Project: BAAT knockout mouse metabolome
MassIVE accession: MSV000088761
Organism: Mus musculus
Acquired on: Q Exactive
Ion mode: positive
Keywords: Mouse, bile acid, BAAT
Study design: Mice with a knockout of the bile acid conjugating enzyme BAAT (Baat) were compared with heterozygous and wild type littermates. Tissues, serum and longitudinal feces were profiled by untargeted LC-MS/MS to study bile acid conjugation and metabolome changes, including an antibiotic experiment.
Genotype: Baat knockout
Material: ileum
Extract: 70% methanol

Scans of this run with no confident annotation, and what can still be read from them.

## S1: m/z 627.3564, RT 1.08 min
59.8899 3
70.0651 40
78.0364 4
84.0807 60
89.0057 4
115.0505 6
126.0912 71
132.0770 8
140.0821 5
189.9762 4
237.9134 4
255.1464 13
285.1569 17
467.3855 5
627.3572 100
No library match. No confident formula. Small ions: 126.0912 C7H12NO+, 115.0505 C4H7N2O2+, 84.0807 C5H10N+, 70.0651 C4H8N+.

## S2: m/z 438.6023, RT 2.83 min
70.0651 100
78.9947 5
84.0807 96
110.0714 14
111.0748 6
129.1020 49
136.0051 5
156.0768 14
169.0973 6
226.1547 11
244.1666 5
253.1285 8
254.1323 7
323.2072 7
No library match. No confident formula. Small ions: 169.0973 C8H13N2O2+, 156.0768 C6H10N3O2+, 129.1020 C6H13N2O+, 110.0714 C5H8N3+, 84.0807 C5H10N+, 70.0651 C4H8N+.

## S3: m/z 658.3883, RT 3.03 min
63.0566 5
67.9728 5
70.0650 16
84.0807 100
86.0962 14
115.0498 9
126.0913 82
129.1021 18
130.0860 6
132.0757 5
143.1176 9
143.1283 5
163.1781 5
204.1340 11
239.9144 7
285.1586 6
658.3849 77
Ion formula C28H52N9O9+; adduct and structure open. Class: Polypeptides. This scan alone may not settle the call.
Fragment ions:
658.3849 = C28H52N9O9+ (precursor)
285.1586 = C17H21N2O2+
204.1340 = C8H18N3O3+
143.1283 = C6H15N4+
143.1176 = C7H15N2O+
132.0757 = C4H10N3O2+
130.0860 = C6H12NO2+
129.1021 = C6H13N2O+
126.0913 = C7H12NO+
115.0498 = C4H7N2O2+
86.0962 = C5H12N+
84.0807 = C5H10N+
70.0650 = C4H8N+

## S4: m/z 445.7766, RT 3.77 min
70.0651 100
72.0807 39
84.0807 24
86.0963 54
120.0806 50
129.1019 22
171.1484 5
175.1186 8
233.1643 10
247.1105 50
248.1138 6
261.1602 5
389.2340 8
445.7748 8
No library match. No confident formula. Small ions: 129.1019 C6H13N2O+, 120.0806 C8H10N+, 86.0963 C5H12N+, 84.0807 C5H10N+, 72.0807 C4H10N+, 70.0651 C4H8N+.

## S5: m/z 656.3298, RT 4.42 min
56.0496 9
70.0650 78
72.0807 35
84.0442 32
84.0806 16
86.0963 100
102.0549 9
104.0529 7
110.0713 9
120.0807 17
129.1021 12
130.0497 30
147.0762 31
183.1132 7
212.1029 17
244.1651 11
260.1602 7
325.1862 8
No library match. No confident formula. Small ions: 147.0762 C5H11N2O3+, 130.0497 C5H8NO3+, 129.1021 C6H13N2O+, 120.0807 C8H10N+, 110.0713 C5H8N3+, 102.0549 C4H8NO2+, 86.0963 C5H12N+, 84.0806 C5H10N+, 84.0442 C4H6NO+, 72.0807 C4H10N+, 70.0650 C4H8N+, 56.0496 C3H6N+.

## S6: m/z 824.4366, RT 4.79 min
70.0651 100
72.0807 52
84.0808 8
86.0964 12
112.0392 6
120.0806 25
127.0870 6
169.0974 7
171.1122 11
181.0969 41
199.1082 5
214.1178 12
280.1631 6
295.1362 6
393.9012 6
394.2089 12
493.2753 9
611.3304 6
Likely formula C41H58N8O10 ([M+H]+, ion C41H59N8O10+). What was isolated is the M+1 isotope of that ion.

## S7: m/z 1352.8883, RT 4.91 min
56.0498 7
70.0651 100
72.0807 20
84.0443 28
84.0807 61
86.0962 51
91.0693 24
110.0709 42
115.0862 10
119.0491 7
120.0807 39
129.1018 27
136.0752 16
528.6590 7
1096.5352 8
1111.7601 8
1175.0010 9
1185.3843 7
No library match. No confident formula. Small ions: 136.0752 C8H10NO+, 129.1018 C6H13N2O+, 120.0807 C8H10N+, 115.0862 C5H11N2O+, 110.0709 C5H8N3+, 86.0962 C5H12N+, 84.0807 C5H10N+, 84.0443 C4H6NO+, 72.0807 C4H10N+, 70.0651 C4H8N+, 56.0498 C3H6N+.

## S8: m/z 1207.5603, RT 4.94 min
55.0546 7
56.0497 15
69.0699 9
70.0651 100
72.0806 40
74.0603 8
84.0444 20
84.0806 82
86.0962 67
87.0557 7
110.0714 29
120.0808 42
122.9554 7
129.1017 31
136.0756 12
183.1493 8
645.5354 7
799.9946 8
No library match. No confident formula. Small ions: 136.0756 C8H10NO+, 129.1017 C6H13N2O+, 120.0808 C8H10N+, 110.0714 C5H8N3+, 87.0557 C3H7N2O+, 86.0962 C5H12N+, 84.0806 C5H10N+, 84.0444 C4H6NO+, 74.0603 C3H8NO+, 72.0806 C4H10N+, 70.0651 C4H8N+, 69.0699 C5H9+, 56.0497 C3H6N+, 55.0546 C4H7+.
